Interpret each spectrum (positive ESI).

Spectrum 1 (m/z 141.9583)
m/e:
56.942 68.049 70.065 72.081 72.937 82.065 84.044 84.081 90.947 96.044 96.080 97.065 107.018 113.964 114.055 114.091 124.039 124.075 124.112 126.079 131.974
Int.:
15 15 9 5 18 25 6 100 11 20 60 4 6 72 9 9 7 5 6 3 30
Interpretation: Probably not a sample metabolite as such: iron adduct ion, FeC3H4NO2+. Estimated probability 0.92. Observed at 1.2 min.

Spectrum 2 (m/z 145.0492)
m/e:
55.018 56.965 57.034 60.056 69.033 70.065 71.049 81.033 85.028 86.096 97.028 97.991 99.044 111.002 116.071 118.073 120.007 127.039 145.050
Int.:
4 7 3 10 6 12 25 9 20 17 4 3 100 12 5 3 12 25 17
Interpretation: Mass differences fit H2O to 127.039, CH2O2 to 99.044, C2H4O2 to 85.028, C2H2O3 to 71.049. By mass alone: 127.039 C6H7O3+, 99.044 C5H7O2+, 85.028 C4H5O2+, 81.033 C5H5O+, 71.049 C4H7O+, 69.033 C4H5O+. No formula scored well. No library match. Observed at 1.2 min.

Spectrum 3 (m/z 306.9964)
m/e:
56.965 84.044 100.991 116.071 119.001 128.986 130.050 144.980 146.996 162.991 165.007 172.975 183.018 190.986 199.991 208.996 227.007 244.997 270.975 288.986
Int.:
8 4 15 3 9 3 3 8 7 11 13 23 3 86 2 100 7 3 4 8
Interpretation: Probably not a sample metabolite as such: calcium adduct ion, CaC8H11O10+. Estimated probability 0.92. Observed at 1.2 min.

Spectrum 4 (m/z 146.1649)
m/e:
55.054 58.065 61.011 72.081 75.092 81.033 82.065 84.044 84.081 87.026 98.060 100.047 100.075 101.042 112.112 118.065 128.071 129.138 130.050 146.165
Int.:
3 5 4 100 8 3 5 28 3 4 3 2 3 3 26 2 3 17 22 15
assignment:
- [C3H8N+ (loss of C4H12N2)] - [C4H10N+ (*CCCCN)] [C3H11N2+ (loss of C4H9N)] - - - - - - - - - - - - [C7H17N2+ (loss of NH3)] - [C7H20N3+ (precursor)]
Interpretation: Likely spermidine, NCCCCNCCCN (C7H19N3, [M+H]+). Class: Organonitrogen compounds. Estimated probability 0.89. Observed at 1.0 min.
Possible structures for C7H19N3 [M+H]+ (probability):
  spermidine, NCCCCNCCCN (0.89)
  not listed (0.11)

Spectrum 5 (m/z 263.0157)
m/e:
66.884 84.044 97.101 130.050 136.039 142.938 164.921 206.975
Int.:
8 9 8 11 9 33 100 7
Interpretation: Ion formula probably C7H12KO8+. This ion alone may not settle the call. Much of the strong signal is not assigned to this ion. Observed at 1.1 min.

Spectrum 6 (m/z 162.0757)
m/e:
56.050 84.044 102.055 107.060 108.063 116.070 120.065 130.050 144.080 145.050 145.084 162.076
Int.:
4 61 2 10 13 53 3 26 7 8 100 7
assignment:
[C3H6N+ (loss of C3H6O4)] [C4H6NO+ (loss of C2H6O3)] - - - [C5H10NO2+ (loss of CH2O2)] - [C5H8NO3+ (loss of CH4O)] - [C6H9O4+ (loss of NH3)] - [C6H12NO4+ (precursor)]
Interpretation: Likely formula C6H11NO4 ([M+H]+, ion C6H12NO4+). Estimated probability 0.96. Observed at 1.2 min.
Possible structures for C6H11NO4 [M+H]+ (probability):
  Glutamic acid gamma methyl ester, COC(=O)CCC(N)C(=O)O (0.38)
  N-acetyl-threonine, CC(=O)NC(C(=O)O)C(C)O (0.03)
  Aminoadipate, NC(CCCC(=O)O)C(=O)O (0.03)
  not listed (0.56)

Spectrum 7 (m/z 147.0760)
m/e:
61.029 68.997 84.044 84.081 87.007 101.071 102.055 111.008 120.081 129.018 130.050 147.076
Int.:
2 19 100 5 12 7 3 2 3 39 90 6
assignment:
- [C3HO2+ (loss of C2H10N2O)] [C4H6NO+ (loss of CH5NO2)] - [C3H3O3+ (loss of C2H8N2)] [C4H9N2O+ (loss of CH2O2)] - - - - [C5H8NO3+ (loss of NH3)] [C5H11N2O3+ (precursor)]
Interpretation: Likely Glutamine, NC(=O)CCC(N)C(=O)O (C5H10N2O3, [M+H]+). Estimated probability 0.82. Observed at 1.2 min.
Possible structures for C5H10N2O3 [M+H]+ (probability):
  Glutamine, NC(=O)CCC(N)C(=O)O (0.82)
  [(1R)-1,4-diamino-4-oxobutyl] formate, NC(=O)CCC(N)OC=O (0.04)
  not listed (0.14)

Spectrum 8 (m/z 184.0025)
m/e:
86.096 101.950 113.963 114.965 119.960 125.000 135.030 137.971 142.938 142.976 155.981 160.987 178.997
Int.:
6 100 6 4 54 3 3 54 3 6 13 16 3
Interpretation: Reads as inorganic or metal-containing ion. Estimated probability 0.80. Observed at 1.1 min.

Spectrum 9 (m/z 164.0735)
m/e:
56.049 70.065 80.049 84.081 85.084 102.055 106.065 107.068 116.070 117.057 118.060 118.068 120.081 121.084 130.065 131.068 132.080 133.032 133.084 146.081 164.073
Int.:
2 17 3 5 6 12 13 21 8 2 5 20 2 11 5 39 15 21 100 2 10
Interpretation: Composition C6H14NO2S+; not identified further. Observed at 1.0 min.

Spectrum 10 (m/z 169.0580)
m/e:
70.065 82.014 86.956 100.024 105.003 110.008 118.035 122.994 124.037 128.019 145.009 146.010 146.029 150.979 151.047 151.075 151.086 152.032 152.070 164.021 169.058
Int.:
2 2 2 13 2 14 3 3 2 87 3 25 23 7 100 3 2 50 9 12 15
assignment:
- - - - - - - - - - - - - - [C5H8N2NaO2+ (loss of H2O)] - - [C5H7NNaO3+ (loss of NH3)] - - [C5H10N2NaO3+ (precursor)]
Interpretation: Likely Glutamine, NC(=O)CCC(N)C(=O)O (C5H10N2O3, [M+Na]+). Estimated probability 0.88. Observed at 1.0 min.
Possible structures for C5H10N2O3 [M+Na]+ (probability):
  Glutamine, NC(=O)CCC(N)C(=O)O (0.88)
  not listed (0.12)

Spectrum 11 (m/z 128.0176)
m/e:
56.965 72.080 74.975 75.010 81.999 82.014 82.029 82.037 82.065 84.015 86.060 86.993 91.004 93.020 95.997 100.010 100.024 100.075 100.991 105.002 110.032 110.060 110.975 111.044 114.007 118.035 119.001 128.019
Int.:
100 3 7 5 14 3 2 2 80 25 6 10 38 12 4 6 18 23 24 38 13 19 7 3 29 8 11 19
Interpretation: No formula scored well. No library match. Observed at 1.2 min.

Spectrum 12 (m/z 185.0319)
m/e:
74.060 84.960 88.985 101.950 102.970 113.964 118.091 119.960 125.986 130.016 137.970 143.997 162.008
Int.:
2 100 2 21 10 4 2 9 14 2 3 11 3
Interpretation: Reads as inorganic or metal-containing ion. Estimated probability 0.80. Observed at 1.0 min.

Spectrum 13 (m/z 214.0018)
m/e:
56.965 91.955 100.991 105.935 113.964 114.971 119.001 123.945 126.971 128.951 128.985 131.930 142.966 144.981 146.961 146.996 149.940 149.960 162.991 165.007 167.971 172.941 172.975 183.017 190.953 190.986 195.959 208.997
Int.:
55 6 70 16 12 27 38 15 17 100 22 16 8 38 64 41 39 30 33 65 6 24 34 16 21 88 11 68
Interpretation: Reads as inorganic or metal-containing ion. Estimated probability 0.80. Observed at 1.2 min.

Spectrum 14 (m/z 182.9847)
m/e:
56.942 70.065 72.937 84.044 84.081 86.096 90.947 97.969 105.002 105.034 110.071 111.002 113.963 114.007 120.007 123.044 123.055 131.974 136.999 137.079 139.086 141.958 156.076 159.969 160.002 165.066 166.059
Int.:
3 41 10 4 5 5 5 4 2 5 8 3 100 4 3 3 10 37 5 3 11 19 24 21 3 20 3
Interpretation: Reads as inorganic or metal-containing ion. A better scan would help confirm this. Estimated probability 0.78. Observed at 1.2 min.

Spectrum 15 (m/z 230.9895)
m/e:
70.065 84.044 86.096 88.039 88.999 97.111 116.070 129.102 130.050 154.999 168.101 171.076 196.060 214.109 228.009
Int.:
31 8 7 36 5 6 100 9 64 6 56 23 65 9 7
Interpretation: No formula scored well. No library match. Observed at 1.3 min.

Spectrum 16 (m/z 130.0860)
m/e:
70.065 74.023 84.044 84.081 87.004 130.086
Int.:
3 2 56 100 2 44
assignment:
- - [C4H6NO+ (loss of C2H6O)] [C5H10N+ (loss of CH2O2)] - [C6H12NO2+ (precursor)]
Interpretation: [M+H]+ of C6H11NO2; best candidate, uncertain: Pipecolic acid, O=C(O)C1CCCCN1. Estimated probability 0.70. Observed at 1.2 min.
Possible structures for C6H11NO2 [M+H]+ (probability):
  Pipecolic acid, O=C(O)C1CCCCN1 (0.70)
  not listed (0.30)

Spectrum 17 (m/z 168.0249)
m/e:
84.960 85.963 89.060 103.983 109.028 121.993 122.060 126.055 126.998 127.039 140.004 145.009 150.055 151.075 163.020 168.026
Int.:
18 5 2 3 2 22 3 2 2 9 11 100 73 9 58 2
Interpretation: Probably not a sample metabolite as such: magnesium adduct ion, MgC4H6N3O3+. Estimated probability 0.63. Observed at 1.1 min.

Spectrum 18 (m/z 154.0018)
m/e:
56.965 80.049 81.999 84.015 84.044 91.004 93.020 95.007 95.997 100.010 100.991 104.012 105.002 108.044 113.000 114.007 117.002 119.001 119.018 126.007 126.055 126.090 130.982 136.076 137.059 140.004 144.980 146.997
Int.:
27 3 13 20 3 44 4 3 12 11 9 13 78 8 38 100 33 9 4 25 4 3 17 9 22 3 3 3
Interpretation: Mass differences fit CO to 126.007. No formula scored well. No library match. Observed at 1.2 min.

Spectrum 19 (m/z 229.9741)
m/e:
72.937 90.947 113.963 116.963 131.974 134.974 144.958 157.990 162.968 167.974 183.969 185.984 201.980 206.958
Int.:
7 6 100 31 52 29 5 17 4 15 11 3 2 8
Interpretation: Reads as inorganic or metal-containing ion. Estimated probability 0.80. Observed at 1.2 min.

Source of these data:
Organism or sample type: Nicotiana benthamiana
Instrument: Q Exactive
Preparation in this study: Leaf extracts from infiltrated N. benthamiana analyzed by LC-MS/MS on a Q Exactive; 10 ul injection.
Genotype: expressing PmCHS
Treatment: no labeled substrate
Material: leaf
Data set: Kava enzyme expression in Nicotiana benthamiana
